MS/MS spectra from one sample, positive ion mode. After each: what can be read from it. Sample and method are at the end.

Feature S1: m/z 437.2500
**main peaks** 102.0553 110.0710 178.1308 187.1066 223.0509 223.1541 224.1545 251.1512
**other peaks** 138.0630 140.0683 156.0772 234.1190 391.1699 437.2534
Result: Ion C20H33N6O5+, likely [M+H]+ of C20H32N6O5; structure open. This scan alone may not settle the call. (p = 0.73). Eluted at 0.7 min.
Peak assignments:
  m/z 102.0553 C4H8NO2+
  m/z 110.0710 C5H8N3+
  m/z 156.0772 C6H10N3O2+
  m/z 178.1308 C5H16N5O2+
  m/z 187.1066 C8H15N2O3+
  m/z 223.0509 C13H7N2O2+
  m/z 234.1190 C7H16N5O4+
  m/z 437.2534 precursor

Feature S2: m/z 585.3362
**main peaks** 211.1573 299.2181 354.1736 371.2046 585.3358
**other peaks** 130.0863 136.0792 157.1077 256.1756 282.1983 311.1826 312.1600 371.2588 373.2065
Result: Ion formula probably C25H45N8O8+. This scan alone may not settle the call. (p = 0.62). Eluted at 1.3 min.
Peak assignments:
  m/z 130.0863 C6H12NO2+
  m/z 157.1077 C6H13N4O+
  m/z 282.1983 C18H24N3+
  m/z 585.3358 precursor

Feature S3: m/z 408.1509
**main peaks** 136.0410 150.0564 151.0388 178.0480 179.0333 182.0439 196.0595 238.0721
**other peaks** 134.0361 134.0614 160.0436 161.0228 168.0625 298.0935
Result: Ion C16H26NO11+, likely [M+H]+ of C16H25NO11; structure open. (p = 0.83). Eluted at 1.4 min.
Peak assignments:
  m/z 134.0614 C8H8NO+
  m/z 136.0410 C7H6NO2+
  m/z 150.0564 C8H8NO2+
  m/z 151.0388 C8H7O3+
  m/z 161.0228 C9H5O3+
  m/z 178.0480 C9H8NO3+
  m/z 179.0333 C9H7O4+
  m/z 182.0439 C8H8NO4+
  m/z 196.0595 C9H10NO4+
  m/z 298.0935 C13H16NO7+
Possible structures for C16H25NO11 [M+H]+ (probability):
  0.07 COC1(C(=O)O)CC(O)C(NC(C)=O)C(C(OC(C)=O)C(O)COC(C)=O)O1 (in silico)
  0.03 COC1(C(=O)O)CC(OC(C)=O)C(NC(C)=O)C(C(O)C(O)COC(C)=O)O1
  0.90 none of these

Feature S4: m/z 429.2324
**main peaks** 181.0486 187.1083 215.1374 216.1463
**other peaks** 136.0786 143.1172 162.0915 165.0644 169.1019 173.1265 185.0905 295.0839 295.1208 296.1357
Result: Ion C19H33N4O7+, likely [M+H]+ of C19H32N4O7; structure open. This scan alone may not settle the call. (p = 0.85). Eluted at 1.4 min.
Peak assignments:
  m/z 143.1172 C7H15N2O+
  m/z 162.0915 C10H12NO+
  m/z 165.0644 C8H9N2O2+
  m/z 169.1019 C13H13+
  m/z 173.1265 C8H17N2O2+
  m/z 185.0905 C8H13N2O3+
  m/z 187.1083 C8H15N2O3+
  m/z 215.1374 C10H19N2O3+
Possible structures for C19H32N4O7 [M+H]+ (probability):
  0.11 CC(C)C(N)C(=O)NC(CC(=O)O)C(=O)N1CCCC1C(=O)NC(C(=O)O)C(C)C (in silico)
  0.89 none of these

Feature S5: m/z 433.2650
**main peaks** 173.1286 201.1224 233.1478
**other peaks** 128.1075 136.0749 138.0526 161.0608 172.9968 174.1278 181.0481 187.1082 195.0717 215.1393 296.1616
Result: Ion C19H37N4O7+, likely [M+H]+ of C19H36N4O7; structure open. This scan alone may not settle the call. (p = 0.84). Eluted at 1.5 min.
Peak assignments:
  m/z 128.1075 C7H14NO+
  m/z 136.0749 C8H10NO+
  m/z 161.0608 C10H9O2+
  m/z 173.1286 C8H17N2O2+
  m/z 174.1278 C12H16N+
  m/z 187.1082 C8H15N2O3+
  m/z 195.0717 C4H11N4O5+
  m/z 201.1224 C9H17N2O3+
  m/z 215.1393 C10H19N2O3+
  m/z 233.1478 C10H21N2O4+

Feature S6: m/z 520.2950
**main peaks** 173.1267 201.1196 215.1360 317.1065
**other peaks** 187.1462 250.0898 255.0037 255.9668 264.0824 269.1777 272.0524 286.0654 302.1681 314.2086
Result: Ion C22H42N5O9+, likely [M+H]+ of C22H41N5O9; structure open. This scan alone may not settle the call. (p = 0.83). Eluted at 1.7 min.
Peak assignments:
  m/z 250.0898 C9H16NO7+
  m/z 317.1065 C11H17N4O7+

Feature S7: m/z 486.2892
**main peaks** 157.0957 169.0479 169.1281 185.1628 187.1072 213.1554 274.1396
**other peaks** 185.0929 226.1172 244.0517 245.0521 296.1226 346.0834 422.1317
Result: Ion C22H40N5O7+, likely [M+H]+ of C22H39N5O7; structure open. This scan alone may not settle the call. (p = 0.75). Eluted at 2.0 min.
Peak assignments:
  m/z 185.0929 C8H13N2O3+
  m/z 187.1072 C8H15N2O3+
  m/z 226.1172 C10H16N3O3+
  m/z 245.0521 C7H9N4O6+
  m/z 274.1396 C11H20N3O5+
Possible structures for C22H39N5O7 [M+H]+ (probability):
  0.25 CC(C)CC(NC(=O)C(N)C(C)C)C(=O)NC(CO)C(=O)N1CCCC1C(=O)NC(C)C(=O)O
  0.04 CCC(C)C(NC(=O)C(N)C(C)C)C(=O)NC(CO)C(=O)N1CCCC1C(=O)NC(C)C(=O)O (in silico)
  0.71 none of these

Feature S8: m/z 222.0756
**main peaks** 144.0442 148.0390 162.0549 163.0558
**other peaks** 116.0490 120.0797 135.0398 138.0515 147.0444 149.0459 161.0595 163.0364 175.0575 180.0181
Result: Ion formula probably C11H12NO4+. (p = 0.68). Eluted at 2.1 min.
Peak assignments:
  m/z 116.0490 C8H6N+
  m/z 120.0797 C8H10N+
  m/z 144.0442 C9H6NO+
  m/z 147.0444 C9H7O2+
  m/z 148.0390 C8H6NO2+
  m/z 161.0595 C10H9O2+
  m/z 162.0549 C9H8NO2+

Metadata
Source: Homo sapiens
Instrument: maXis
Study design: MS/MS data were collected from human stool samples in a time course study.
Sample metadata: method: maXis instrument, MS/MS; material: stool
Dataset: Human Stool Study from Human Stool
Accession: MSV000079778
